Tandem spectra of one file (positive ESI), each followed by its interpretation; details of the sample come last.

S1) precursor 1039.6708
+++ (above 50% of base peak): 104.107 [C5H14NO+]; 184.073 [C5H15NO4P+]
++ (10-50%): 86.097 [C5H12N+]; 520.339
+ (below 10%): 125.000 [C2H6O4P+]; 220.936; 502.330 [C26H49NO6P+]
ID: Tentative composition C52H101N2O14P2+. (p = 0.80). Eluted at 5.2 min.

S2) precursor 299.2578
+++ (above 50% of base peak): 57.071 [C4H9+]; 69.070 [C5H9+]; 71.086 [C5H11+]; 81.070 [C6H9+]; 95.086 [C7H11+]
++ (10-50%): 55.055 [C4H7+]; 67.055 [C5H7+]; 74.097; 79.055 [C6H7+]; 83.086 [C6H11+]; 85.101 [C6H13+]; 97.101 [C7H13+]; 107.086 [C8H11+]; 109.101 [C8H13+]; 111.116 [C8H15+]; 119.085 [C9H11+]; 121.101 [C9H13+]; 123.117 [C9H15+]; 125.132 [C9H17+]; 133.102 [C10H13+]; 141.127 [C9H17O+]; 155.143 [C10H19O+]; 219.108; 245.226; 285.028
+ (below 10%): 96.105
ID: Likely formula C18H34O3 ([M+H]+, ion C18H35O3+). Class: Fatty Acyls. (p = 0.81). Eluted at 5.2 min.
Structure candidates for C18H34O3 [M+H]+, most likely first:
0.46 9-Oxooctadecanoic acid, CCCCCCCCCC(=O)CCCCCCCC(=O)O
0.05 10-Oxooctadecanoic acid, CCCCCCCCC(=O)CCCCCCCCC(=O)O
0.04 FA 18:1+1O, CCCCCCCCC1OC1CCCCCCCC(=O)O
0.45 something else

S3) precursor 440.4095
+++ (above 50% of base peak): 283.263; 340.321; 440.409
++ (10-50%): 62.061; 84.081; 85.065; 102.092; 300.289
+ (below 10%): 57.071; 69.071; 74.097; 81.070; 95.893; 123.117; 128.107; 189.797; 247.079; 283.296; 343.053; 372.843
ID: Likely formula C27H53NO3 ([M+H]+, ion C27H54NO3+). Eluted at 5.2 min.

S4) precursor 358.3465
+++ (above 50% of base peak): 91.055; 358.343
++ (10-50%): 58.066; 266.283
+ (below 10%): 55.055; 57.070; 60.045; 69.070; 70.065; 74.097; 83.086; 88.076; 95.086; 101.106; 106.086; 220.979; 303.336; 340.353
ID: Fragments with one fitting formula: 106.086 C4H12NO2+, 91.055 C7H7+, 88.076 C4H10NO+. Formula: undetermined. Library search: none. Eluted at 5.3 min.

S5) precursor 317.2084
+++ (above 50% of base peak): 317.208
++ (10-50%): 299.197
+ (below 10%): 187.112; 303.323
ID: The ion is C18H30NaO3+. Another ion of the same compound would help confirm this. Eluted at 5.3 min.

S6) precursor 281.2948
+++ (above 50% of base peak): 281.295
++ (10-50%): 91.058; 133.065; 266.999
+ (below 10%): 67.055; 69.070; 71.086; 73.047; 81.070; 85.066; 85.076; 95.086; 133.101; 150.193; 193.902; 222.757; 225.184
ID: Fragments with one fitting formula: 95.086 C7H11+, 85.076 C4H9N2+, 81.070 C6H9+, 69.070 C5H9+, 67.055 C5H7+. Formula: undetermined. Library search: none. Eluted at 5.3 min.

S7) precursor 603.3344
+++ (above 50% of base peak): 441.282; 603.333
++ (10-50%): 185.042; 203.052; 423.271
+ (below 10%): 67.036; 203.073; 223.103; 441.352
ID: Likely formula C28H52O12 ([M+Na]+, ion C28H52NaO12+). Eluted at 5.4 min.

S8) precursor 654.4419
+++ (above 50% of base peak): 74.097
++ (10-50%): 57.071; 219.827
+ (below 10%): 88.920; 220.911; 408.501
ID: Fragments with one fitting formula: 74.097 C4H12N+. Ranked ion formulas (unconfirmed): C32H64NO12+ 0.14. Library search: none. Eluted at 5.4 min.

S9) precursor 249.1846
+++ (above 50% of base peak): 193.122 [C12H17O2+ (C4H8 lost)]; 249.185 [C16H25O2+ (precursor)]
++ (10-50%): 57.071 [C4H9+]; 133.065 [C9H9O+]; 137.060 [C8H9O2+]
+ (below 10%): 50.067; 81.070 [C6H9+]; 95.086 [C7H11+]; 135.868; 161.096 [C11H13O+ (C5H12O lost)]; 167.076; 226.043
ID: Likely 3',5'-Bis(tert-butyl)-4'-hydroxyacetophenone, CC(=O)c1cc(C(C)(C)C)c(O)c(C(C)(C)C)c1 (C16H24O2, [M+H]+). (p = 0.74). Eluted at 5.5 min.
Structure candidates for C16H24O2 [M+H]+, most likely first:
0.74 3',5'-Bis(tert-butyl)-4'-hydroxyacetophenone, CC(=O)c1cc(C(C)(C)C)c(O)c(C(C)(C)C)c1
0.03 1-(3,5-ditert-butyl-2-hydroxyphenyl)ethanone, CC(=O)c1cc(C(C)(C)C)cc(C(C)(C)C)c1O
0.03 7-tert-butyl-2,2,8-trimethyl-3,4-dihydrochromen-6-ol, Cc1c2c(cc(O)c1C(C)(C)C)CCC(C)(C)O2
0.20 something else

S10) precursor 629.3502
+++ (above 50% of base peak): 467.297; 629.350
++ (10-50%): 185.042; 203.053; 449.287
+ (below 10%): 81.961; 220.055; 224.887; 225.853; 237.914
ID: Likely formula C30H54O12 ([M+Na]+, ion C30H54NaO12+). Eluted at 5.5 min.

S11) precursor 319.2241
+++ (above 50% of base peak): 301.214 [C18H30NaO2+ (H2O lost)]; 319.223 [C18H32NaO3+ (precursor)]
+ (below 10%): 79.096; 121.123; 228.042
ID: Likely formula C18H32O3 ([M+Na]+, ion C18H32NaO3+). (p = 0.72). Eluted at 5.5 min.

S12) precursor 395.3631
+++ (above 50% of base peak): 74.097 [C4H12N+]
++ (10-50%): 57.071 [C4H9+]; 88.040 [C3H6NO2+]
+ (below 10%): 62.061 [C2H8NO+]; 69.070 [C5H9+]; 81.070 [C6H9+]; 95.086 [C7H11+]; 121.101 [C9H13+]; 133.061; 147.117 [C11H15+]; 223.741; 223.763
ID: Tentative composition C24H47N2O2+. (p = 0.56). Eluted at 5.5 min.

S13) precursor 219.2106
+++ (above 50% of base peak): 81.070 [C6H9+]; 93.070 [C7H9+]; 95.086 [C7H11+]; 107.086 [C8H11+]; 121.102 [C9H13+ (C7H14 lost)]; 135.117 [C10H15+ (C6H12 lost)]; 149.133 [C11H17+ (C5H10 lost)]; 203.143; 219.211 [C16H27+ (precursor)]
++ (10-50%): 55.055 [C4H7+]; 57.071 [C4H9+]; 67.055 [C5H7+]; 69.070 [C5H9+]; 79.055 [C6H7+]; 83.086 [C6H11+]; 109.101 [C8H13+]; 119.086 [C9H11+]; 123.117 [C9H15+ (C7H12 lost)]; 133.101 [C10H13+ (C6H14 lost)]; 137.133 [C10H17+ (C6H10 lost)]; 141.001; 155.019; 159.116; 161.132; 163.111; 163.148 [C12H19+ (C4H8 lost)]; 171.013; 201.164
ID: The ion is C16H27+. (p = 1.00). Eluted at 5.6 min.

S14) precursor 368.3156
+++ (above 50% of base peak): 74.097 [C4H12N+]
++ (10-50%): 57.071 [C4H9+]; 106.050 [C3H8NO3+]
+ (below 10%): 60.045 [C2H6NO+]; 88.040
ID: Likely formula C22H41NO3 ([M+H]+, ion C22H42NO3+). (p = 0.89). Eluted at 5.6 min.

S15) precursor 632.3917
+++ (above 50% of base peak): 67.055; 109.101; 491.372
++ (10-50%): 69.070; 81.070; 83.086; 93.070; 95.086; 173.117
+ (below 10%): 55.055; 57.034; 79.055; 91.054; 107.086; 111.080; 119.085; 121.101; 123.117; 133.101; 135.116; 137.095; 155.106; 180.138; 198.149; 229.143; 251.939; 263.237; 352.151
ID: Fragments with one fitting formula: 173.117 C9H17O3+, 123.117 C9H15+, 109.101 C8H13+, 107.086 C8H11+, 95.086 C7H11+, 93.070 C7H9+, 91.054 C7H7+, 83.086 C6H11+, 81.070 C6H9+, 79.055 C6H7+, 69.070 C5H9+, 67.055 C5H7+. Formula: undetermined. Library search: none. Eluted at 5.6 min.

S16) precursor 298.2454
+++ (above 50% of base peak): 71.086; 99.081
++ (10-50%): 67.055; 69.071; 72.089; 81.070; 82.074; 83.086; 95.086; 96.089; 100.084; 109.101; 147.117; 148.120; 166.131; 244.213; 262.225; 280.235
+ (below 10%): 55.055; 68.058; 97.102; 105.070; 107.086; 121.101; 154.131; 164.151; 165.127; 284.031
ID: Neutral losses: H2O to 280.235, 2 H2O to 262.225. Fragments with one fitting formula: 97.102 C7H13+, 95.086 C7H11+, 83.086 C6H11+, 81.070 C6H9+, 71.086 C5H11+. Formula: undetermined. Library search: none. Eluted at 5.6 min.

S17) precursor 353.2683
+++ (above 50% of base peak): 67.055 [C5H7+]; 81.070 [C6H9+]; 93.070 [C7H9+]; 95.086 [C7H11+]; 261.221 [C18H29O+ (C3H8O3 lost)]
++ (10-50%): 69.071 [C5H9+]; 79.055 [C6H7+]; 105.070 [C8H9+]; 107.086 [C8H11+]; 109.101 [C8H13+]; 119.086 [C9H11+]; 121.101 [C9H13+]; 123.117 [C9H15+]; 131.000; 131.086 [C10H11+]; 133.101 [C10H13+]; 135.117 [C10H15+]; 145.101 [C11H13+]; 147.117 [C11H15+]; 149.133 [C11H17+]; 159.117 [C12H15+]; 161.132 [C12H17+]; 163.148 [C12H19+]; 173.132 [C13H17+]; 174.990; 189.006; 243.212 [C18H27+]; 353.267 [C21H37O4+ (precursor)]
ID: A weak lead: MG 18:3, C21H36O4, [M+H]+. (p = 0.57). Eluted at 5.7 min.

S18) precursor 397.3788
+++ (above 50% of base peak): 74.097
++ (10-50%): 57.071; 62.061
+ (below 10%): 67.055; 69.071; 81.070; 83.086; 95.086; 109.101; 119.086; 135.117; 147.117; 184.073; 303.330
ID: Fragments with one fitting formula: 119.086 C9H11+, 81.070 C6H9+, 74.097 C4H12N+. Ranked ion formulas (unconfirmed): C24H49N2O2+ 0.38. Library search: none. Eluted at 5.7 min.

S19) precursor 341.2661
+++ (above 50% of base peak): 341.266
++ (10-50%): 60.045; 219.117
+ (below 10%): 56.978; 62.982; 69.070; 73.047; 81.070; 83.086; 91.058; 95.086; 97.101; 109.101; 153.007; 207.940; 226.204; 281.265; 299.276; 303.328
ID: The ion is C18H38NaO4+. Another ion of the same compound would help confirm this. Eluted at 5.8 min.

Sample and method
Mass spectrometer: Q Exactive HF
This injection: run type: medium control
Project: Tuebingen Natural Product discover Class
Tags: Natural compounds, Streptomyces
